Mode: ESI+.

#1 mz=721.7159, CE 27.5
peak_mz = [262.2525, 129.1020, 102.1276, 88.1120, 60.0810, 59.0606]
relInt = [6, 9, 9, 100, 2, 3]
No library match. Tentative formulas, best first: C46H93N2O3+ 0.61. The first would be C46H92N2O3 as [M+H]+. Under C46H93N2O3+: peaks explained: 262.2525 C18H32N+, 129.1020 C6H13N2O+, 102.1276 C6H16N+, 88.1120 C5H14N+. RT 22.1 min.

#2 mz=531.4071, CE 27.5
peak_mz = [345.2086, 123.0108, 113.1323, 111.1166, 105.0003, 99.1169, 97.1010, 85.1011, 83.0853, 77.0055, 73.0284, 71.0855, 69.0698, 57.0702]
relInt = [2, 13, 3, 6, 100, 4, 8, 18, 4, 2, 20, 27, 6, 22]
[M+H]+ of C30H58O5S; probably CCCCCCCCCCCCOC(=O)CCSCCC(=O)OCCCCCCC(O)CCCCC or a near isomer. Likely class: Carboxylic acids and derivatives. Estimated probability 0.87. RT 22.2 min.
Chance of each structure for C30H58O5S [M+H]+: 0.30 Didodecyl 3,3'-sulphinylbispropionate, CCCCCCCCCCCCOC(=O)CC[S+]([O-])CCC(=O)OCCCCCCCCCCCC | 0.05 CCCCCCCCCCCCOC(=O)CCSCCC(=O)OCCCCCCC(O)CCCCC | 0.04 CCCCCCCCCCCCOC(=O)CCSCC(O)C(=O)OCCCCCCCCCCCC | 0.03 CC(C)CCCCCCCCCOC(=O)CC[S+]([O-])CCC(=O)OCCCCCCCCCC(C)C (in silico) | 0.03 CCCCCCCCCCCCOC(=O)CCSCCC(=O)OCCCCCCCCCCCCO (in silico) | 0.55 none of these
Peak assignments: 123.0108: C3H7O3S+ | 111.1166: C8H15+ | 105.0003: C3H5O2S+ | 99.1169: C7H15+ | 97.1010: C7H13+ | 85.1011: C6H13+ | 83.0853: C6H11+ | 73.0284: C3H5O2+ | 71.0855: C5H11+ | 69.0698: C5H9+ | 57.0702: C4H9+

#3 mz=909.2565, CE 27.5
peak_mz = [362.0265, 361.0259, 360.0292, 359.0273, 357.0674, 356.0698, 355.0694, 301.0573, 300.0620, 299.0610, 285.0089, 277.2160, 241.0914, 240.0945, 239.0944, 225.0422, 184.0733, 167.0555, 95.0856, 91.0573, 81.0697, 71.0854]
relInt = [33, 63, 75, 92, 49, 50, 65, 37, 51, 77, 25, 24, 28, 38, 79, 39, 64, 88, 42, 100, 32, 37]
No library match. No formula scored well. Fragments with one fitting formula: 95.0856 C7H11+, 81.0697 C6H9+, 71.0854 C5H11+. RT 22.2 min.

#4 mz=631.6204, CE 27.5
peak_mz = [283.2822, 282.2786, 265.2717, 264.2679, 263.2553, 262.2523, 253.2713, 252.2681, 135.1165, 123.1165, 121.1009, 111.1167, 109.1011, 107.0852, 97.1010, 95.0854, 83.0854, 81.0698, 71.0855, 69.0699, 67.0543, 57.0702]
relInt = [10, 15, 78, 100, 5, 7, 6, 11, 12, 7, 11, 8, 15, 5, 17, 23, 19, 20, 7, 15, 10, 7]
A weak lead: Cer 42:2;O2, C42H81NO3, [M+H-H2O]+. The selected precursor is its M+1 isotope peak. Estimated probability 0.53. The spectrum may be mixed. RT 22.2 min.

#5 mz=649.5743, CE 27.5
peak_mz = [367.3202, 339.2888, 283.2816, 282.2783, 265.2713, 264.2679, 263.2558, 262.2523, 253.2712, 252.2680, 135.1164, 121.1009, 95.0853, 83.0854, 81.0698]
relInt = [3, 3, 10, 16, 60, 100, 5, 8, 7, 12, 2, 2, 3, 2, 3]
Composition C41H77O5+; not identified further. Another ion of the same compound would help confirm this. Some main peaks are unassigned, so the spectrum may be mixed. The spectrum may be mixed. RT 22.2 min.

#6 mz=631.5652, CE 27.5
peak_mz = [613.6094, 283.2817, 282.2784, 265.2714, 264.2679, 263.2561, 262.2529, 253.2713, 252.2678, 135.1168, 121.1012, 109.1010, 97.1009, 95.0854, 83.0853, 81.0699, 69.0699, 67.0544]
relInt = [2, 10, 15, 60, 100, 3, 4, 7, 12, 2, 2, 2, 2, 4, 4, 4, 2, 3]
Composition C41H75O4+; not identified further. A better scan would help confirm this. Some main peaks are unassigned, so the spectrum may be mixed. The spectrum may be mixed. RT 22.2 min.

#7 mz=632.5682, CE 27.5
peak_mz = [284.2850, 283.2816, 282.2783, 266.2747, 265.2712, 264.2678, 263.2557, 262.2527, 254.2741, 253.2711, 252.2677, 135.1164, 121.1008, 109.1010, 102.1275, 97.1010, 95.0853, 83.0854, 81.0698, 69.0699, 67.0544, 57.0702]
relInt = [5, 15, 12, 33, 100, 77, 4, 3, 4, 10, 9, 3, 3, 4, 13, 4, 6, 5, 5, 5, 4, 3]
Ion formula probably C41H75O4+. The selected precursor is its M+1 isotope peak. The spectrum may be mixed. RT 22.2 min.

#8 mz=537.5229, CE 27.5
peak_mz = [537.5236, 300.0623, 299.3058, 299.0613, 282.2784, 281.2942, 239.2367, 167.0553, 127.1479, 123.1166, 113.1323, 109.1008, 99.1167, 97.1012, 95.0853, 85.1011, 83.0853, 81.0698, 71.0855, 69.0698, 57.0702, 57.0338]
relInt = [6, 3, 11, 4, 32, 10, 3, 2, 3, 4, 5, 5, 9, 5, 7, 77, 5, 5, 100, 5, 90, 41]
Ion formula probably C35H69O3+. Estimated probability 0.60. RT 22.2 min.
Peak assignments: 537.5236: C35H69O3+ (precursor) | 113.1323: C8H17+ | 109.1008: C8H13+ | 99.1167: C7H15+ | 97.1012: C7H13+ | 95.0853: C7H11+ | 85.1011: C6H13+ | 83.0853: C6H11+ | 81.0698: C6H9+ | 71.0855: C5H11+ | 69.0698: C5H9+ | 57.0702: C4H9+ | 57.0338: C3H5O+

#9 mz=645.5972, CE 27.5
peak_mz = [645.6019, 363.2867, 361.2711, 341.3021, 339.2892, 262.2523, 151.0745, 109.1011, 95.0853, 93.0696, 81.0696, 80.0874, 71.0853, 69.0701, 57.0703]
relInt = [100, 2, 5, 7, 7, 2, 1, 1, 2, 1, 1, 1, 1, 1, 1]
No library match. No formula scored well. Fragments with one fitting formula: 109.1011 C8H13+, 95.0853 C7H11+, 93.0696 C7H9+, 81.0696 C6H9+, 71.0853 C5H11+, 69.0701 C5H9+, 57.0703 C4H9+. The spectrum may be mixed. RT 22.3 min.

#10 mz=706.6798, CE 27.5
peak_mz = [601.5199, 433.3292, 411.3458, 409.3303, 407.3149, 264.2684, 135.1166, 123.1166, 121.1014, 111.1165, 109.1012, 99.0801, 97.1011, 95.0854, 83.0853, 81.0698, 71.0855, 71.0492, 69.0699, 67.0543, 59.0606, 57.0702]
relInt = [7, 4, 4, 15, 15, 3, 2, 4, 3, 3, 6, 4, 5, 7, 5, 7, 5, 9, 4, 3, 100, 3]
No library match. Tentative formulas, best first: C44H88N3O3+ 0.26. Fragments with one fitting formula: 109.1012 C8H13+, 95.0854 C7H11+, 81.0698 C6H9+, 71.0855 C5H11+, 71.0492 C4H7O+, 59.0606 C2H7N2+. The spectrum may be mixed. RT 22.3 min.

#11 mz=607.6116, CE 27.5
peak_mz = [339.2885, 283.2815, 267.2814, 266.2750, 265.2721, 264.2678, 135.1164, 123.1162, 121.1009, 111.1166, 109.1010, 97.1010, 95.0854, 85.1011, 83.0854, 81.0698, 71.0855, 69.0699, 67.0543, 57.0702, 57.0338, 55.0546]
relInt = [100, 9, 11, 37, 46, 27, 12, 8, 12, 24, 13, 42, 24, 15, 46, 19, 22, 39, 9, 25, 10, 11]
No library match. No formula scored well. Fragments with one fitting formula: 135.1164 C10H15+, 123.1162 C9H15+, 121.1009 C9H13+, 111.1166 C8H15+, 109.1010 C8H13+, 97.1010 C7H13+, 95.0854 C7H11+, 85.1011 C6H13+, 83.0854 C6H11+, 81.0698 C6H9+, 71.0855 C5H11+, 69.0699 C5H9+, 67.0543 C5H7+, 57.0702 C4H9+, 57.0338 C3H5O+, 55.0546 C4H7+. The spectrum may be mixed. RT 22.3 min.

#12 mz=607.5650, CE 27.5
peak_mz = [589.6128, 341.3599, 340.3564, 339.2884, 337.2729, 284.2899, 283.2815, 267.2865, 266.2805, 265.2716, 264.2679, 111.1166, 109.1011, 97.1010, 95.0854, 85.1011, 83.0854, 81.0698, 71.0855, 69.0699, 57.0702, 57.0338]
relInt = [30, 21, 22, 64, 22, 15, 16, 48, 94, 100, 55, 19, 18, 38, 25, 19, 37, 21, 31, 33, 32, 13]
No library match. No formula scored well. Fragments with one fitting formula: 111.1166 C8H15+, 109.1011 C8H13+, 97.1010 C7H13+, 95.0854 C7H11+, 85.1011 C6H13+, 83.0854 C6H11+, 81.0698 C6H9+, 71.0855 C5H11+, 69.0699 C5H9+, 57.0702 C4H9+, 57.0338 C3H5O+. RT 22.3 min.

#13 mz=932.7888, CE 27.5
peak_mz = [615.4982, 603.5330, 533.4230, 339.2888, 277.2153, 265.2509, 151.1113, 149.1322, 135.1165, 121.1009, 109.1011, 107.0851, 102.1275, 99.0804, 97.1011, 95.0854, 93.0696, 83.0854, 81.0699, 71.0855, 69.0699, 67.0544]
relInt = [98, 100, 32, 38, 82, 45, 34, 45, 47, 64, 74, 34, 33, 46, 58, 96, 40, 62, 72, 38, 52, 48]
Ion formula probably C57H106NO8+. Estimated probability 0.58. RT 22.3 min.
Peak assignments: 615.4982: C39H67O5+ | 603.5330: C39H71O4+ | 339.2888: C21H39O3+ | 277.2153: C18H29O2+ | 151.1113: C10H15O+ | 149.1322: C11H17+ | 135.1165: C10H15+ | 121.1009: C9H13+ | 109.1011: C8H13+ | 107.0851: C8H11+ | 99.0804: C6H11O+ | 97.1011: C7H13+ | 95.0854: C7H11+ | 93.0696: C7H9+ | 83.0854: C6H11+ | 81.0699: C6H9+ | 71.0855: C5H11+ | 69.0699: C5H9+ | 67.0544: C5H7+

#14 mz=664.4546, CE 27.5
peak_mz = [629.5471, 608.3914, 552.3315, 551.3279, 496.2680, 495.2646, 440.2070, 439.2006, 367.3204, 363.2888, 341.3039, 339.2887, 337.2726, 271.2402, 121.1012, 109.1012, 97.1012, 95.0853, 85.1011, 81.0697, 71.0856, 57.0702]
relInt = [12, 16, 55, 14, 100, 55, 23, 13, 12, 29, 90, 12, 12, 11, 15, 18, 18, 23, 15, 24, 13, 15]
Ion formula probably C42H64O4P+. The selected precursor is its M+1 isotope peak. RT 22.4 min.

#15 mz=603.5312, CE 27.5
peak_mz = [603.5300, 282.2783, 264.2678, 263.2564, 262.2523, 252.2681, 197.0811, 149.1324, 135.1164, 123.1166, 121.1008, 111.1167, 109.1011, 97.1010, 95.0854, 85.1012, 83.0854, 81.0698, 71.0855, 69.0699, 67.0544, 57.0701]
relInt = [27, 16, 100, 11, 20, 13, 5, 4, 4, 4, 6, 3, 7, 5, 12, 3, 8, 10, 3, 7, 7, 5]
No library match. No formula scored well. Fragments with one fitting formula: 121.1008 C9H13+, 109.1011 C8H13+, 95.0854 C7H11+, 83.0854 C6H11+, 81.0698 C6H9+, 69.0699 C5H9+, 67.0544 C5H7+. RT 22.4 min.

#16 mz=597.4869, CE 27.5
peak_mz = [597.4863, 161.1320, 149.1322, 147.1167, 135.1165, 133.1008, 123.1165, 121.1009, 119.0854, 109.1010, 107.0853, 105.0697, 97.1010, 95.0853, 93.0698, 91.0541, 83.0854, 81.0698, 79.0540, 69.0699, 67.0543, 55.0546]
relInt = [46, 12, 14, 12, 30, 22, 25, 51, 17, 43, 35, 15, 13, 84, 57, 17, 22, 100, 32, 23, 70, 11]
Ion formula probably C39H65O4+. RT 22.4 min.
Peak assignments: 597.4863: C39H65O4+ (precursor) | 161.1320: C12H17+ | 149.1322: C11H17+ | 147.1167: C11H15+ | 135.1165: C10H15+ | 133.1008: C10H13+ | 123.1165: C9H15+ | 121.1009: C9H13+ | 119.0854: C9H11+ | 109.1010: C8H13+ | 107.0853: C8H11+ | 105.0697: C8H9+ | 97.1010: C7H13+ | 95.0853: C7H11+ | 93.0698: C7H9+ | 91.0541: C7H7+ | 83.0854: C6H11+ | 81.0698: C6H9+ | 79.0540: C6H7+ | 69.0699: C5H9+ | 67.0543: C5H7+ | 55.0546: C4H7+

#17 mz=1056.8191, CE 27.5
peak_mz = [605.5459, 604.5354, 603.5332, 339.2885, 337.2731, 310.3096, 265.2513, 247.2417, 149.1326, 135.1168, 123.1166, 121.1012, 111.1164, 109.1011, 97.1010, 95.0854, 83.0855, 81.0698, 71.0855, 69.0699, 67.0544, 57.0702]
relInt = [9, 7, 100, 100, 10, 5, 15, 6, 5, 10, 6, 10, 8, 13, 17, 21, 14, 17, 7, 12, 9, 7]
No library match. No formula scored well. Fragments with one fitting formula: 149.1326 C11H17+, 135.1168 C10H15+, 123.1166 C9H15+, 121.1012 C9H13+, 111.1164 C8H15+, 109.1011 C8H13+, 97.1010 C7H13+, 95.0854 C7H11+, 83.0855 C6H11+, 81.0698 C6H9+, 71.0855 C5H11+, 69.0699 C5H9+, 67.0544 C5H7+, 57.0702 C4H9+. RT 22.5 min.

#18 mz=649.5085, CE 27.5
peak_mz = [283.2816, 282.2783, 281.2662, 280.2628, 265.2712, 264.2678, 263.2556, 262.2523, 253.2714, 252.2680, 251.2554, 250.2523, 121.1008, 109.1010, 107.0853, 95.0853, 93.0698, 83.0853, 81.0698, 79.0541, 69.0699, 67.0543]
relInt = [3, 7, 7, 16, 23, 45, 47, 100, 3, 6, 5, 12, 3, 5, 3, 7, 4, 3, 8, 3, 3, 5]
Ion formula probably C43H67O4+. The selected precursor is its M+2 isotope peak. The spectrum may be mixed. RT 22.5 min.

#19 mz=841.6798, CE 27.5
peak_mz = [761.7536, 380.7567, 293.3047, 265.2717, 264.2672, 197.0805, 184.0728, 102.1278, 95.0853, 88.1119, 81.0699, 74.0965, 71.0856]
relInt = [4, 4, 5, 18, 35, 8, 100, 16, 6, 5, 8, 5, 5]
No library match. No formula scored well. Fragments with one fitting formula: 102.1278 C6H16N+, 95.0853 C7H11+, 88.1119 C5H14N+, 81.0699 C6H9+, 71.0856 C5H11+. RT 22.5 min.

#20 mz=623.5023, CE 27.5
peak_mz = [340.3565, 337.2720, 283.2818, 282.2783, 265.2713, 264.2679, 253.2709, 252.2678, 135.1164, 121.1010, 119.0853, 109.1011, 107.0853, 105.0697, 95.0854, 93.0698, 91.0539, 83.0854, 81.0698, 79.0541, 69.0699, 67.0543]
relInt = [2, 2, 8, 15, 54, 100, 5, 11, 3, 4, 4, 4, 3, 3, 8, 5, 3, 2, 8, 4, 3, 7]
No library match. No formula scored well. Fragments with one fitting formula: 95.0854 C7H11+, 81.0698 C6H9+, 67.0543 C5H7+. The spectrum may be mixed. RT 22.5 min.

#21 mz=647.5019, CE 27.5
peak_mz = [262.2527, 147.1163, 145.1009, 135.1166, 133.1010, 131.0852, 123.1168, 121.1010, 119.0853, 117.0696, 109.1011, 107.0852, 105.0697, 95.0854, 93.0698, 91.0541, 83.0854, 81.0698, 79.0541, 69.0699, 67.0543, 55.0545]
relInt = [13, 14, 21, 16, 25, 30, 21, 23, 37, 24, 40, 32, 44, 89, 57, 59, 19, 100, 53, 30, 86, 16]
Ion C43H67O4+, likely [M+H-H2O]+ of C43H68O5; structure open. Estimated probability 0.88. RT 22.5 min.
Peak assignments: 147.1163: C11H15+ | 145.1009: C11H13+ | 135.1166: C10H15+ | 133.1010: C10H13+ | 131.0852: C10H11+ | 123.1168: C9H15+ | 121.1010: C9H13+ | 119.0853: C9H11+ | 117.0696: C9H9+ | 109.1011: C8H13+ | 107.0852: C8H11+ | 105.0697: C8H9+ | 95.0854: C7H11+ | 93.0698: C7H9+ | 91.0541: C7H7+ | 83.0854: C6H11+ | 81.0698: C6H9+ | 79.0541: C6H7+ | 69.0699: C5H9+ | 67.0543: C5H7+ | 55.0545: C4H7+

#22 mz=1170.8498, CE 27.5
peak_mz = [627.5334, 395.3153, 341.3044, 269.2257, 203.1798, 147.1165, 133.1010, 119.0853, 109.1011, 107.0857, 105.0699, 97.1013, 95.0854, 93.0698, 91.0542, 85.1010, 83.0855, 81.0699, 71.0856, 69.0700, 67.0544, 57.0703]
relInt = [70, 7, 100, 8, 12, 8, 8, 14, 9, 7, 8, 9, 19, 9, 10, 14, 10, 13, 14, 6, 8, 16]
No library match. No formula scored well. Fragments with one fitting formula: 147.1165 C11H15+, 133.1010 C10H13+, 119.0853 C9H11+, 109.1011 C8H13+, 107.0857 C8H11+, 105.0699 C8H9+, 97.1013 C7H13+, 95.0854 C7H11+, 93.0698 C7H9+, 91.0542 C7H7+, 85.1010 C6H13+, 83.0855 C6H11+, 81.0699 C6H9+, 71.0856 C5H11+, 69.0700 C5H9+, 67.0544 C5H7+, 57.0703 C4H9+. RT 22.5 min.

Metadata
Acquired on: Thermo Q Exactive Orbitrap
Method: positive mode
Run type: pooled QC
Sample: chromatography: Reversed phase; Imtakt Cadenza CD-C18 (150 x 2.1mm, 3um); sample source: Heart; material: Heart
Title: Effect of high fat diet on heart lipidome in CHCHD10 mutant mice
